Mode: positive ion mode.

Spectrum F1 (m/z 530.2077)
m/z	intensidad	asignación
81.0340	2
85.0289	9	C4H5O2+
97.0289	7	C5H5O2+
105.0187	3
109.0289	4
122.0276	3
127.0391	9	C6H7O3+
145.0497	2
157.1012	2
159.0287	2
159.1169	2
168.0933	2
171.1168	2
173.0963	4
173.1322	4	C13H17+
183.1165	7	C14H15+
185.0966	2
186.1038	4
187.1117	4	C13H15O+
189.1274	5	C13H17O+
193.1011	2
196.0882	2
199.1117	25	C14H15O+
200.1163	2
201.1274	29	C14H17O+
211.1118	30	C15H15O+
213.1272	6	C15H17O+
215.1067	2
217.1224	15	C14H17O2+
227.1074	4
229.1223	100	C15H17O2+
230.1278	4
231.0491	2
231.1367	10
247.1329	19	C15H19O3+
350.1418	7	C18H24NO4S+
Annotation?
Best ion formula, uncertain: C24H36NO10S+. This scan alone may not settle the call. Confidence 0.68. Retention time: 3.0 min.

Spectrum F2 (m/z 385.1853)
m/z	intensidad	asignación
81.0704	2
83.0496	3
85.0289	3
85.0653	2
95.0859	8	C7H11+
97.0288	22	C5H5O2+
105.0701	7	C8H9+
107.0858	6	C8H11+
109.0650	2
115.0391	2
119.0856	7	C9H11+
121.1013	5	C9H13+
123.0805	24	C8H11O+
123.1168	2
131.0854	2
133.0648	4	C9H9O+
133.1011	5	C10H13+
143.0338	2
145.1010	5	C11H13+
147.0802	3
147.1167	8	C11H15+
149.0960	21	C10H13O+
151.0752	24	C9H11O2+
156.0932	2
161.0444	3
161.0961	3
161.1323	20	C12H17+
165.1272	12	C11H17O+
171.1166	11	C13H15+
174.1038	3
179.1428	5	C12H19O+
189.1272	82	C13H17O+
207.1377	100	C13H19O2+
225.1482	8	C13H21O3+
231.0625	3
235.1324	3
Best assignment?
Likely formula C19H28O8 ([M+H]+, ion C19H29O8+). Confidence 0.75. Retention time: 3.3 min.

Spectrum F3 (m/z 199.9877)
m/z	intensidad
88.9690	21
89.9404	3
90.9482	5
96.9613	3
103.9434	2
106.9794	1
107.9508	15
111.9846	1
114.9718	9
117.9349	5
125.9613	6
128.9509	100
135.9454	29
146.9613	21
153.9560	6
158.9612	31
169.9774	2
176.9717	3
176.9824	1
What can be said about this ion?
Reads as inorganic or metal-containing ion. Confidence 0.80. Retention time: 2.6 min.

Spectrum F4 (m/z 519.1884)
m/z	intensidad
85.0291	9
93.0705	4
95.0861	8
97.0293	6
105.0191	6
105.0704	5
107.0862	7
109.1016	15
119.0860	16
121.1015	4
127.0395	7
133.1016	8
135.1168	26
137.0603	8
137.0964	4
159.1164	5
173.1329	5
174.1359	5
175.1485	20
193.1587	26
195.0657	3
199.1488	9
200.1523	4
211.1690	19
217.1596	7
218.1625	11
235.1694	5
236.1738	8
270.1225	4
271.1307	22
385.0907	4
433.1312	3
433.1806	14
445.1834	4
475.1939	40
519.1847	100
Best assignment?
Fragments with one fitting formula: 173.1329 C13H17+, 137.0964 C9H13O+, 137.0603 C8H9O2+, 135.1168 C10H15+, 133.1016 C10H13+, 127.0395 C6H7O3+, 121.1015 C9H13+, 119.0860 C9H11+, 109.1016 C8H13+, 107.0862 C8H11+, 105.0704 C8H9+, 95.0861 C7H11+, 93.0705 C7H9+, 85.0291 C4H5O2+. Retention time: 3.5 min.

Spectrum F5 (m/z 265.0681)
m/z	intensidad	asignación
85.0289	2
97.0290	2
98.9758	2
122.0709	1
145.1017	1
159.1167	2
175.1116	1
187.1125	1
199.1124	1
201.1277	3
204.0889	1
211.1124	1
215.0314	43
217.1233	1
219.0627	15	C10H12NaO4+ (CH2O2 lost)
219.1380	2
224.0636	2
229.0472	12
229.1231	4
233.0434	1
237.0751	1
247.0576	100	C11H12NaO5+ (H2O lost)
247.1330	3
265.0683	29	C11H14NaO6+ precursor
What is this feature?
Best ion formula, uncertain: C11H14NaO6+. Confidence 0.68. Retention time: 2.7 min.
Chance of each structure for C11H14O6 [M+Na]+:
  COC(=O)C1=COC(O)C2C(CO)=CCC12O (in silico), p=0.11
  COC(=O)C1=COC(O)=C2C(C)(O)CCC12O, p=0.06
  COC(=O)C1=COC(O)C2C(C)=CC(O)C12O, p=0.06
  COC(=O)C1=COC(O)C2C1C=CC2(O)CO, p=0.05
  something else, p=0.72

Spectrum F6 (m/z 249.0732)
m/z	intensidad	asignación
81.0704	2
131.0856	3
157.1012	1
175.0757	1
185.1327	2
198.1037	3
199.0366	62
203.0678	9	C10H12NaO3+ (CH2O2 lost)
203.1428	1
213.0521	13
213.1273	8
231.0627	100	C11H12NaO4+ (H2O lost)
231.1376	5
249.0732	17	C11H14NaO5+ precursor
Best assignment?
Tentatively Genipin, COC(=O)C1=COC(O)C2C(CO)=CCC12 (C11H14O5, [M+Na]+). Confidence 0.58. Retention time: 3.4 min.
Chance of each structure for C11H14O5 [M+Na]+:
  Genipin, COC(=O)C1=COC(O)C2C(CO)=CCC12, p=0.58
  COC(=O)C1=C2CCC(C)=C2C(O)OC1O, p=0.07
  something else, p=0.35

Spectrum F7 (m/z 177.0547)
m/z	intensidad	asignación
77.0392	2
79.0547	3
81.0705	2
88.9689	14
89.9405	3
90.9482	5
91.0547	19	C7H7+ (C3H2O3 lost)
93.0703	46	C7H9+ (C3O3 lost)
95.0496	7	C6H7O+ (C4H2O2 lost)
96.9613	1
103.0546	5	C8H7+ (C2H2O3 lost)
103.9432	1
105.0450	1
105.0703	12	C8H9+ (C2O3 lost)
107.0495	1
107.9507	11
113.9641	1
114.9719	5
117.9349	2
121.0650	28	C8H9O+ (C2O2 lost)
125.9613	5
128.9509	59
131.0491	5	C9H7O+ (CH2O2 lost)
134.0364	1
135.0441	1
135.9454	23
145.0283	2
146.9613	14
149.0597	100	C9H9O2+ (CO lost)
153.9557	6
158.9613	6
159.0440	6	C10H7O2+ (H2O lost)
177.0546	52	C10H9O3+ precursor
Identity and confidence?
Best ion formula, uncertain: C10H9O3+. Confidence 0.72. Retention time: 2.6 min.

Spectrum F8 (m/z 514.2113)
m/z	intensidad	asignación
81.0339	2
85.0289	11	C4H5O2+
87.0083	5	C3H3O3+
88.0220	2
97.0288	7	C5H5O2+
99.0445	1
105.0187	10	C3H5O4+
109.0288	4
122.0273	2
127.0391	10	C6H7O3+
134.0271	5	C4H8NO2S+
145.0494	3
170.1089	2
171.1171	2
185.1325	6	C14H17+
195.1020	1
195.1174	2
198.1038	8
213.1273	100	C15H17O+
217.1224	5	C14H17O2+
231.0491	4
231.1378	38	C15H19O2+
249.0605	1
263.1102	5	C15H19O2S+
306.1521	1
335.1305	2
352.1572	22	C18H26NO4S+
Identity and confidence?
Likely formula C24H35NO9S ([M+H]+, ion C24H36NO9S+). This scan alone may not settle the call. Confidence 0.78. Retention time: 3.1 min.

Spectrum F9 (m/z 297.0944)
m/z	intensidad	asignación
84.9602	1
158.9274	2
163.0362	4
186.9227	2
195.0627	2
214.9172	3
232.9284	7
247.0575	90
250.9377	1
265.0681	100	C11H14NaO6+ (CH4O lost)
297.0942	39	C12H18NaO7+ precursor
Annotation?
Best ion formula, uncertain: C12H18NaO7+. Confidence 0.79. Retention time: 2.8 min.

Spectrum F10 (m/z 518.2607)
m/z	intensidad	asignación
81.0705	15	C6H9+
85.0289	13	C4H5O2+
93.0704	7	C7H9+
95.0860	15	C7H11+
97.0289	14	C5H5O2+
105.0186	6	C3H5O4+
105.0702	16	C8H9+
107.0858	15	C8H11+
109.0287	6	C6H5O2+
109.1015	5	C8H13+
119.0857	37	C9H11+
121.1012	14	C9H13+
127.0393	10	C6H7O3+
131.0856	6	C10H11+
133.1010	18	C10H13+
143.0339	5	C6H7O4+
143.0860	4	C11H11+
145.1012	12	C11H13+
147.1168	10	C11H15+
157.1010	12	C12H13+
159.1166	18	C12H15+
171.1168	11	C13H15+
173.1325	48	C13H17+
175.1481	100	C13H19+
177.1637	67	C13H21+
185.1328	5	C14H17+
187.1485	4
189.1640	8	C14H21+
191.1436	6	C13H19O+
199.1481	15	C15H19+
201.1641	9	C15H21+
203.1431	12	C14H19O+
217.1588	22	C15H21O+
235.1695	12	C15H23O2+
253.1799	5	C15H25O3+
281.1548	4	C19H21O2+
Identity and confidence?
Best ion formula, uncertain: C24H40NO11+. Confidence 0.59. Retention time: 3.4 min.

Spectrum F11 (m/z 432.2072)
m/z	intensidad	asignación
81.0341	5	C5H5O+
85.0290	85	C4H5O2+
87.0446	49	C4H7O2+
97.0288	90	C5H5O2+
99.0444	5	C5H7O2+
101.0237	2
103.0394	13	C4H7O3+
105.0186	2
113.0237	8	C5H5O3+
115.0392	97	C5H7O3+
117.0549	5	C5H9O3+
125.0235	2
127.0390	3
131.0339	21	C5H7O4+
133.0496	68	C5H9O4+
141.0182	56	C6H5O4+
143.0340	2
145.0491	4
150.0760	14	C5H12NO4+
159.0288	56	C6H7O5+
161.0444	5	C6H9O5+
177.0393	100	C6H9O6+
179.0554	4
199.0592	3
209.0444	4
225.0389	4	C10H9O6+
227.0548	9	C10H11O6+
229.1059	4
237.0392	4
245.0651	5
247.1175	7
255.0496	14
273.0602	87
291.0709	16
343.1369	2
361.1491	25	C16H25O9+ (H9NO3 lost)
Which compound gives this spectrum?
Likely formula C16H30O12 ([M+NH4]+, ion C16H34NO12+). Confidence 0.74. Retention time: 2.9 min.

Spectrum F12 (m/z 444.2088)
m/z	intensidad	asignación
85.0290	5	C4H5O2+
97.0289	14	C5H5O2+
115.0393	1
127.0393	2
145.0495	4	C6H9O4+
157.1011	2
159.1168	2
171.1167	1
173.1326	4
183.1166	4
185.0960	8	C13H13O+
186.1039	12	C13H14O+•
187.1118	6	C13H15O+
189.1269	2
193.1015	2
196.0881	4
199.1117	11	C14H15O+
201.1275	4	C14H17O+
211.1117	100	C15H15O+
217.1224	8	C14H17O2+
229.1223	30	C15H17O2+
231.1376	2
247.1327	81	C15H19O3+
Annotation?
Likely formula C17H30O12 ([M+NH4]+, ion C17H34NO12+). This scan alone may not settle the call. Confidence 0.78. Retention time: 2.8 min.

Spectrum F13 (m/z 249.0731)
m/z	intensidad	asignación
159.0439	1
191.0701	2
199.0365	61
203.0678	10	C10H12NaO3+ (CH2O2 lost)
213.0522	13
213.1271	2
231.0627	100	C11H12NaO4+ (H2O lost)
249.0731	15	C11H14NaO5+ precursor
What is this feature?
Tentatively Genipin, COC(=O)C1=COC(O)C2C(CO)=CCC12 (C11H14O5, [M+Na]+). Confidence 0.58. Retention time: 3.3 min.
Chance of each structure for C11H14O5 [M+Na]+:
  Genipin, COC(=O)C1=COC(O)C2C(CO)=CCC12, p=0.58
  COC(=O)C1=C2CCC(C)=C2C(O)OC1O, p=0.07
  something else, p=0.35

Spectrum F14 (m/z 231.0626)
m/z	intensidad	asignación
107.0862	2
127.0388	2
128.0799	2
131.0853	2
143.0857	2
157.1002	4
159.0797	2
161.0966	2
170.1094	13
171.1170	2
183.8198	2
185.1324	21
187.1112	3
188.1196	6
189.1275	2
195.1180	2
198.1040	11
199.0365	100	C10H8NaO3+ (CH4O lost)
203.0678	17	C10H12NaO3+ (CO lost)
203.1437	9
213.0520	33	C11H10NaO3+ (H2O lost)
213.1273	74
216.1149	2
231.0628	67	C11H12NaO4+ precursor
Best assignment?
Likely formula C11H12O4 ([M+Na]+, ion C11H12NaO4+). Confidence 0.84. Retention time: 3.4 min.

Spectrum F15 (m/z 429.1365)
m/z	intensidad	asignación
85.0289	2	C4H5O2+
86.0319	1
86.0969	1
97.0288	5	C5H5O2+
98.0321	1
105.0698	1
115.9121	1
117.0704	1
135.0805	1
145.0499	1
145.0647	1
177.0914	2	C11H13O2+
195.1016	1
213.1282	1
217.0473	5	C10H10NaO4+
217.0839	1	C11H14NaO3+
231.0617	1
231.1365	1
235.0939	29	C11H16NaO4+
249.0734	1	C11H14NaO5+
249.1490	1	C15H21O3+
251.0901	1
263.0880	1
267.0837	1
291.0825	1
365.1200	3
393.1152	30
411.1262	5	C17H24NaO10+ (H2O lost)
429.1364	100	C17H26NaO11+ precursor
Best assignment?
Likely formula C17H26O11 ([M+Na]+, ion C17H26NaO11+). This scan alone may not settle the call. Confidence 0.86. Retention time: 3.1 min.

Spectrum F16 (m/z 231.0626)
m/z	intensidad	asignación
93.0710	1
105.0705	2
129.0697	2
142.0775	1
143.0856	4
156.0929	2
157.1014	8
170.1093	4
171.0809	1
171.1165	2
183.0797	1
185.1321	11
195.1162	2
198.1044	8
199.0365	100	C10H8NaO3+ (CH4O lost)
201.1295	5
203.0679	15	C10H12NaO3+ (CO lost)
203.1433	2
213.0522	34	C11H10NaO3+ (H2O lost)
213.1274	36
231.0627	64	C11H12NaO4+ precursor
Annotation?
Likely formula C11H12O4 ([M+Na]+, ion C11H12NaO4+). This scan alone may not settle the call. Confidence 0.79. Retention time: 3.3 min.

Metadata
Species: Stachytarpheta cayennensis
Instrument: Q Exactive
Method: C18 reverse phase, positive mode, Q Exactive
Material: plant
Latitude and longitude as deposited: 21.63 N, 158.05 W
Extract: methanol-water (4:1)
Data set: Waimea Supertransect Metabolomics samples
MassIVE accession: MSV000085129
